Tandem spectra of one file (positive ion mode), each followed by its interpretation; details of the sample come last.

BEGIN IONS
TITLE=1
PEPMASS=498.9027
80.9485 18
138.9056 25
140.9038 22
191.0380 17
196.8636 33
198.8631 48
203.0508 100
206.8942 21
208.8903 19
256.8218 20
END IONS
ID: Reads as inorganic or metal-containing ion. RT 15 s.

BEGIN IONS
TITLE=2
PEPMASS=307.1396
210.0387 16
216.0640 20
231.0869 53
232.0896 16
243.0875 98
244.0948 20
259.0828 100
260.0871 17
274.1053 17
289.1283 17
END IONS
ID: Ion C14H19N4O4+, likely [M+H]+ of C14H18N4O4; structure open. RT 82 s.

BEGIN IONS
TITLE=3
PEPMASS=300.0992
93.0322 12 C6H5O+
108.0435 46 C6H6NO+ (C6H12N2O3S lost)
134.0593 100 C8H8NO+ (C4H10N2O3S lost)
135.0615 14
150.0574 7 C5H12NO2S+ (C7H6N2O2 lost)
162.0645 8 C8H8N3O+ (C4H10O3S lost)
173.0213 8
189.0024 8
198.0215 61 C8H8NO3S+ (C4H10N2O lost)
227.0906 17
END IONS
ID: Ion C12H18N3O4S+, likely [M+H]+ of C12H17N3O4S; structure open. RT 95 s.

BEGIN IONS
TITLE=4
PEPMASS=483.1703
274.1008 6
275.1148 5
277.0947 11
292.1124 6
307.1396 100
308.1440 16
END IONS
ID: Mass differences fit C6H8O6 to 307.1396. Tentative formulas, best first: C20H27N4O10+ 0.13. RT 120 s.

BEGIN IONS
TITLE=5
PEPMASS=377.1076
183.0654 100 C10H7N4+ (C6H10O7 lost)
184.0681 11
201.0754 57 C10H9N4O+ (C6H8O6 lost)
202.0814 8
END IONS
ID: Ion C16H17N4O7+, likely [M+H]+ of C16H16N4O7; structure open. RT 123 s.
Candidates for C16H16N4O7 [M+H]+, with the chance of each: O=C(O)C1OC(OCc2nnc3c4ccccc4cnn23)C(O)C(O)C1O (in silico) 21% | something else 79%

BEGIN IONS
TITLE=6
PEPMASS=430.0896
99.0534 10
108.0438 33 C6H6NO+
140.0171 6
147.0777 7
156.0104 100 C6H6NO2S+ from *S(=O)(=O)c1ccc(N)cc1
157.0125 6
160.0871 8
188.0828 14 C12H12O2+•
254.0584 69 C10H12N3O3S+ from *N(c1cc(C)on1)S(=O)(=O)c1ccc(N)cc1
255.0594 8
END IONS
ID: [M+H]+ of C16H19N3O9S, probably Cc1cc(N(C2OC(C(=O)O)C(O)C(O)C2O)S(=O)(=O)c2ccc(N)cc2)no1. Class: Organooxygen compounds. RT 144 s.
Candidates for C16H19N3O9S [M+H]+, with the chance of each: Cc1cc(N(C2OC(C(=O)O)C(O)C(O)C2O)S(=O)(=O)c2ccc(N)cc2)no1 71% | Cc1cc(N(C(=O)C2OC(O)C(O)C(O)C2O)S(=O)(=O)c2ccc(N)cc2)no1 4% | something else 25%

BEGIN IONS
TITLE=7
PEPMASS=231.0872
89.0373 45 C7H5+ (C4H6N4O2 lost)
90.0452 9
116.0488 9 C8H6N+ (C3H5N3O2 lost)
117.0567 44 C8H7N+•
118.0621 6
144.0550 21 C8H6N3+ (C3H5NO2 lost)
145.0626 42 C8H7N3+•
146.0687 18
185.0811 100 C10H9N4+ (CH2O2 lost)
186.0851 10
END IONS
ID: [M+H]+ of C11H10N4O2; a weak lead is Hydralazine pyruvate hydrazone, CC(=NNc1nncc2ccccc12)C(=O)O or something close to it. RT 147 s.
Candidates for C11H10N4O2 [M+H]+, with the chance of each: Hydralazine pyruvate hydrazone, CC(=NNc1nncc2ccccc12)C(=O)O 36% | something else 64%

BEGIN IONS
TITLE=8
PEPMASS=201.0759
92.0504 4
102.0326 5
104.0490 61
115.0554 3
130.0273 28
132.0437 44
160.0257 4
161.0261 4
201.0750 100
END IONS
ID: By mass alone: 104.0490 C7H6N+, 102.0326 C7H4N+. Tentative formulas, best first: C10H9N4O+ 0.28. RT 167 s.

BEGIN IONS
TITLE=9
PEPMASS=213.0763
117.0450 33 C7H5N2+ (C4H4N2O lost)
129.0438 9 C8H5N2+ (C3H4N2O lost)
130.0426 7
135.0536 6 C7H7N2O+ (C4H2N2 lost)
144.0540 37 C8H6N3+ (C3H3NO lost)
145.0618 17 C8H7N3+•
147.0580 8
185.0808 100 C10H9N4+ (CO lost)
186.0847 27
213.0776 18 C11H9N4O+ precursor
END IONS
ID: Ion C11H9N4O+, likely [M+H]+ of C11H8N4O; structure open. RT 170 s.
Candidates for C11H8N4O [M+H]+, with the chance of each: 3-methyl-[1,2,4]triazino[3,4-a]phthalazin-4-one, Cc1nnc2c3ccccc3cnn2c1=O 21% | 3-methyl-[1,2,4]triazino[4,3-c]quinazolin-4-one, Cc1nnc2c3ccccc3ncn2c1=O 4% | something else 75%

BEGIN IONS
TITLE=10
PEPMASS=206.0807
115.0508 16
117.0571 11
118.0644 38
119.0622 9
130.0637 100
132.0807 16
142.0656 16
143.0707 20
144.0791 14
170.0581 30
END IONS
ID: Mass differences fit 2 H2O to 170.0581, C2H2O3 to 132.0807. Tentative formulas, best first: C11H12NO3+ 0.92. Top candidate: [M+H]+ of C11H11NO3. If C11H12NO3+: main product ions: 144.0791 C10H10N+, 132.0807 C9H10N+, 130.0637 C9H8N+, 118.0644 C8H8N+. RT 174 s.

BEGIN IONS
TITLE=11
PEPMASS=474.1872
171.0629 5
241.0986 12 C19H13+
255.1082 6
268.1462 4
281.1236 8
295.1237 9
298.1533 100 C17H20N3O2+ (C6H8O6 lost)
299.1059 8 C21H15O2+ (C2H13N3O6 lost)
299.1584 15
300.1595 6
END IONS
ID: Best ion formula, uncertain: C23H28N3O8+. RT 178 s.

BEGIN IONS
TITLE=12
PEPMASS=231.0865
89.0382 82 C7H5+ (C4H6N4O2 lost)
90.0432 9
116.0482 23 C8H6N+ (C3H5N3O2 lost)
117.0553 76
129.0432 9 C8H5N2+ (C3H6N2O2 lost)
144.0543 33 C8H6N3+ (C3H5NO2 lost)
145.0622 67 C8H7N3+•
146.0690 29
185.0814 100 C10H9N4+ (CH2O2 lost)
186.0838 15
END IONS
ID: [M+H]+ of C11H10N4O2; a weak lead is Hydralazine pyruvate hydrazone, CC(=NNc1nncc2ccccc12)C(=O)O or something close to it. Class: Diazines. RT 183 s.
Candidates for C11H10N4O2 [M+H]+, with the chance of each: Hydralazine pyruvate hydrazone, CC(=NNc1nncc2ccccc12)C(=O)O 39% | something else 61%

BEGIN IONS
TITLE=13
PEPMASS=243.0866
183.0656 100 C10H7N4+ (C2H4O2 lost)
184.0688 14
197.0813 16 C11H9N4+ (CH2O2 lost)
225.0763 16 C12H9N4O+ (H2O lost)
243.0867 5 C12H11N4O2+ precursor
END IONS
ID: Tentatively 3-([1,2,4]triazolo[3,4-a]phthalazin-3-yl)propanoic acid, O=C(O)CCc1nnc2c3ccccc3cnn12 (C12H10N4O2, [M+H]+). RT 183 s.
Candidates for C12H10N4O2 [M+H]+, with the chance of each: 3-([1,2,4]triazolo[3,4-a]phthalazin-3-yl)propanoic acid, O=C(O)CCc1nnc2c3ccccc3cnn12 57% | O=C(O)CCN1N=Cc2cccc3cnnc1c23 11% | 3-([1,2,4]triazolo[1,5-c]quinazolin-2-yl)propanoic acid, O=C(O)CCc1nc2c3ccccc3ncn2n1 6% | something else 26%

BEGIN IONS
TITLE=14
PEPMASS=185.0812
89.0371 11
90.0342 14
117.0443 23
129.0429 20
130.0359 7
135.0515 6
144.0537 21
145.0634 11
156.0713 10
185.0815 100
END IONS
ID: By mass alone: 117.0443 C7H5N2+, 90.0342 C6H4N+. RT 188 s.

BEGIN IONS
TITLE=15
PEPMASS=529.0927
110.0596 8 C6H8NO+
126.0533 7
138.0531 20 C5H6N4O+•
170.0257 26 C7H8NO2S+
185.0507 13
276.0402 27
321.0909 7
354.0706 100
355.0738 18
END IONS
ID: Ion C20H22N6NaO6S2+, likely [2M+Na]+ of C10H11N3O3S; structure open. This ion alone may not settle the call. RT 188 s.

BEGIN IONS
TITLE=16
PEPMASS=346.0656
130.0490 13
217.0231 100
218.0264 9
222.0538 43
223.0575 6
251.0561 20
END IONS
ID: Mass differences fit C5H7NO3 to 217.0231. By mass alone: 130.0490 C5H8NO3+. RT 192 s.

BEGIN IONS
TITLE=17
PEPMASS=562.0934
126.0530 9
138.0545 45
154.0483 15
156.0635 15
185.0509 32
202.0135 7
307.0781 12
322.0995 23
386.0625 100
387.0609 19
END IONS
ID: Mass differences fit C6H8O6 to 386.0625. By mass alone: 138.0545 C7H8NO2+. RT 200 s.

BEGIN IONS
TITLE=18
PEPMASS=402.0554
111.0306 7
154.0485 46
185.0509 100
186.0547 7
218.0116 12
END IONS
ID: Tentative formulas, best first: C15H14F2N3O6S+ 0.22. RT 222 s.

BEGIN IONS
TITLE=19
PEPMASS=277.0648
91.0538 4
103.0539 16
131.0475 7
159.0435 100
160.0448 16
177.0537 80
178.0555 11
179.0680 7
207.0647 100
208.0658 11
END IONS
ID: Reads as metal adduct ion. RT 229 s.

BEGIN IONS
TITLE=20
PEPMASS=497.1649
195.0641 5 C10H11O4+
207.0643 100 C11H11O4+
208.0684 12
275.1267 11 C16H19O4+
303.1217 7 C17H19O5+ (C6H10O7 lost)
321.1328 9 C17H21O6+ (C6H8O6 lost)
END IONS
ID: [M+H]+ of C23H28O12; a weak lead is mycophenolic acid acyl glucuronide, COc1c(C)c2c(c(O)c1CC=C(C)CCC(=O)OC1OC(C(=O)O)C(O)C(O)C1O)C(=O)OC2 or something close to it. RT 230 s.
Candidates for C23H28O12 [M+H]+, with the chance of each: mycophenolic acid acyl glucuronide, COc1c(C)c2c(c(O)c1CC=C(C)CCC(=O)OC1OC(C(=O)O)C(O)C(O)C1O)C(=O)OC2 41% | mycophenolic acid glucuronide, COc1c(C)c2c(c(OC3OC(C(=O)O)C(O)C(O)C3O)c1CC=C(C)CCC(=O)O)C(=O)OC2 23% | something else 36%

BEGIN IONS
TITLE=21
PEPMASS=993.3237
207.0642 41 C11H11O4+
208.0679 5
275.1269 20 C16H19O4+
303.1218 70 C17H19O5+
304.1249 12
321.1323 100 C17H21O6+
322.1356 17
END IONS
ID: [2M+H]+ of C23H28O12; a weak lead is mycophenolic acid acyl glucuronide, COc1c(C)c2c(c(O)c1CC=C(C)CCC(=O)OC1OC(C(=O)O)C(O)C(O)C1O)C(=O)OC2 or something close to it. This ion alone may not settle the call. RT 230 s.

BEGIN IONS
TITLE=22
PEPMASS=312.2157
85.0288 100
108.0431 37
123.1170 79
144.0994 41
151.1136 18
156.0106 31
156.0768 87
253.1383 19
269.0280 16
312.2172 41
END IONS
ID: By mass alone: 123.1170 C9H15+, 85.0288 C4H5O2+. Tentative formulas, best first: C17H30NO4+ 0.36. RT 234 s.

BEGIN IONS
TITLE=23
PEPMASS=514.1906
195.0636 6 C10H11O4+
207.0644 100 C11H11O4+
208.0678 12
275.1259 11 C16H19O4+
303.1223 11 C17H19O5+
321.1319 10 C17H21O6+ (C6H11NO6 lost)
377.0907 8
END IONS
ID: [M+NH4]+ of C23H28O12; a weak lead is mycophenolic acid acyl glucuronide, COc1c(C)c2c(c(O)c1CC=C(C)CCC(=O)OC1OC(C(=O)O)C(O)C(O)C1O)C(=O)OC2 or something close to it. RT 235 s.
Candidates for C23H28O12 [M+NH4]+, with the chance of each: mycophenolic acid acyl glucuronide, COc1c(C)c2c(c(O)c1CC=C(C)CCC(=O)OC1OC(C(=O)O)C(O)C(O)C1O)C(=O)OC2 69% | mycophenolic acid glucuronide, COc1c(C)c2c(c(OC3OC(C(=O)O)C(O)C(O)C3O)c1CC=C(C)CCC(=O)O)C(=O)OC2 14% | something else 17%

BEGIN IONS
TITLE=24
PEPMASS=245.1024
89.0380 41 C7H5+ (C5H8N4O2 lost)
90.0437 7
116.0493 17 C8H6N+ (C4H7N3O2 lost)
117.0551 32
144.0551 28 C8H6N3+ from *Nc1nncc2ccccc12
145.0630 41
146.0643 8
156.0677 7
185.0811 100 C10H9N4+ from *C(C)=NNc1nncc2ccccc12
186.0851 19
END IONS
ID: [M+H]+ of C12H12N4O2, probably methyl (2E)-2-(phthalazin-1-ylhydrazinylidene)propanoate, COC(=O)C(C)=NNc1nncc2ccccc12. RT 248 s.
Candidates for C12H12N4O2 [M+H]+, with the chance of each: methyl (2E)-2-(phthalazin-1-ylhydrazinylidene)propanoate, COC(=O)C(C)=NNc1nncc2ccccc12 76% | something else 24%

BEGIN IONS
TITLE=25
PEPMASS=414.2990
147.1154 58 C11H15+
159.1156 71 C12H15+
161.1318 53 C12H17+
177.1260 52 C12H17O+
199.1465 52 C15H19+
201.1623 77 C15H21+
213.1617 62 C16H21+
215.1787 60 C16H23+ (C10H17NO3 lost)
321.2569 94 C24H33+ (C2H7NO3 lost)
339.2693 100
END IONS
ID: Ion formula C26H40NO3+; adduct and structure open. RT 257 s.

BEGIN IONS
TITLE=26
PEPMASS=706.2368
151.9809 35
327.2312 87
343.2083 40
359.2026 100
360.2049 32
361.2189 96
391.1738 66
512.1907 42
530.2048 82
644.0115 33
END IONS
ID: Mass differences fit C6H8O6 to 530.2048. RT 263 s.

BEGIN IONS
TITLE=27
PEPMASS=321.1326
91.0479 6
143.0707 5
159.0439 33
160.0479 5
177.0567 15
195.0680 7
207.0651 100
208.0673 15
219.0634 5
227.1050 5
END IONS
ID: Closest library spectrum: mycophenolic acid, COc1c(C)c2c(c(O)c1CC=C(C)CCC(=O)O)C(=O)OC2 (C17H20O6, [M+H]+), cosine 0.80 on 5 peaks; too weak to name it. RT 269 s.

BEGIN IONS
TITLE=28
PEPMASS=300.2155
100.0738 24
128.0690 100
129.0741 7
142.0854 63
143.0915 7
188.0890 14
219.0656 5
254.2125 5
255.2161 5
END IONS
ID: Tentative formulas, best first: C16H30NO4+ 0.78. Top candidate: [M+H]+ of C16H29NO4. If C16H30NO4+: fragments: 142.0854 C7H12NO2+, 128.0690 C6H10NO2+. RT 270 s.

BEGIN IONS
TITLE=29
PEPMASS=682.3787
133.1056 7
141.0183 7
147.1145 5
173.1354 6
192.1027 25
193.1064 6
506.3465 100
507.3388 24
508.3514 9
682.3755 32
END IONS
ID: Mass differences fit C6H8O6 to 506.3465. By mass alone: 141.0183 C6H5O4+. RT 280 s.

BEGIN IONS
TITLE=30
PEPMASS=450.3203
147.1150 38
161.1313 40 C12H17+
175.1470 35 C13H19+
177.1264 31 C12H17O+
201.1622 72 C15H21+
213.1626 35 C16H21+
215.1783 45 C16H23+
321.2569 75 C24H33+ (C2H11NO5 lost)
339.2668 100 C24H35O+ (C2H9NO4 lost)
414.2995 58 C26H40NO3+ (2 H2O lost)
END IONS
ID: [M+H]+ of C26H43NO5, probably Glycoursodeoxycholic acid, CC(CCC(=O)NCC(=O)O)C1CCC2C3C(O)CC4CC(O)CCC4(C)C3CCC12C. Class: Steroids and steroid derivatives. RT 289 s.
Candidates for C26H43NO5 [M+H]+, with the chance of each: Glycoursodeoxycholic acid, CC(CCC(=O)NCC(=O)O)C1CCC2C3C(O)CC4CC(O)CCC4(C)C3CCC12C 83% | glycodeoxycholic acid, CC(CCC(=O)NCC(=O)O)C1CCC2C3CCC4CC(O)CCC4(C)C3CC(O)C12C 3% | something else 14%

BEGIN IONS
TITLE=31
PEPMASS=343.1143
159.0447 6
171.0143 6
177.0517 5 C8H10NaO3+ (C9H10O3 lost)
178.0551 7
207.0635 22 C11H11O4+ (C6H9NaO2 lost)
208.0733 7
209.0697 8
229.0474 83 C13H9O4+ (C4H11NaO2 lost)
230.0495 12
343.1131 100 C17H20NaO6+ precursor
END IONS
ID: [M+Na]+ of C17H20O6; probably mycophenolic acid, COc1c(C)c2c(c(O)c1CC=C(C)CCC(=O)O)C(=O)OC2 or a near isomer. A better scan would help confirm this. RT 291 s.
Candidates for C17H20O6 [M+Na]+, with the chance of each: mycophenolic acid, COc1c(C)c2c(c(O)c1CC=C(C)CCC(=O)O)C(=O)OC2 32% | COc1c(C)c2c(c(O)c1CCC1(C)CCC(=O)O1)C(=O)OC2 13% | COc1c(C)c2c(c(O)c1CC=C(C)CCC(=O)O)CC(=O)O2 6% | CC(=CCc1c(O)c2c(c(C)c1CO)COC2=O)CCC(=O)O 5% | COc1c(CC=C(C)CCC(=O)O)c(O)c(C)c2c1C(=O)OC2 4% | something else 40%

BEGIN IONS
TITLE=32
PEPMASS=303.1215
159.0435 52 C10H7O2+ (C7H12O3 lost)
160.0459 6
177.0535 43 C10H9O3+ (C7H10O2 lost)
178.0578 6
195.0654 5
207.0647 100 C11H11O4+ (C6H8O lost)
208.0680 11
END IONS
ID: [M+H-H2O]+ of C17H20O6; a weak lead is mycophenolic acid, COc1c(C)c2c(c(O)c1CC=C(C)CCC(=O)O)C(=O)OC2 or something close to it. This ion alone may not settle the call. RT 291 s.

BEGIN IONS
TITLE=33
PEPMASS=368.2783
85.0281 100 C4H5O2+
105.0695 9 C8H9+
109.0992 9
121.0995 9 C9H13+
123.1156 18 C9H15+
144.0994 23
147.1186 12
189.1626 23 C14H21+ (C7H17NO4 lost)
207.1718 10
368.2779 39 C21H38NO4+ precursor
END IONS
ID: Ion formula C21H38NO4+; adduct and structure open. A better scan would help confirm this. RT 330 s.

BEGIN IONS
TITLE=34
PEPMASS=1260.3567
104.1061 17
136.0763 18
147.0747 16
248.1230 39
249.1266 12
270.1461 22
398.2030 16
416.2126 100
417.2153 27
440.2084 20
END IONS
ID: By mass alone: 104.1061 C5H14NO+. Possible markers: 104.1061 (choline). RT 355 s.

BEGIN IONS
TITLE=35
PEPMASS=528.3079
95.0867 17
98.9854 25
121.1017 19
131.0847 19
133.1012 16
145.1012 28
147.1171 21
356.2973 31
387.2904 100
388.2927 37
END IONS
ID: Ion formula C27H47NO7P+; adduct and structure open. A better scan would help confirm this. RT 383 s.

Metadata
Sample origin: Homo sapiens
Instrument: maXis
Material: plasma
Data set: S aureus infection biomarkers
